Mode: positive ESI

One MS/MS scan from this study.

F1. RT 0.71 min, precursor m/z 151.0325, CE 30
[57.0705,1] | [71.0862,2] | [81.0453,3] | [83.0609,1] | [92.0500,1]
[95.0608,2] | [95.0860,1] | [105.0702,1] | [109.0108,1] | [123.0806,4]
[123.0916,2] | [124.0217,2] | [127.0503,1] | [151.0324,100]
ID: Mass differences fit HCN to 124.0217. Best ion formula, uncertain: C7H7N2S+.
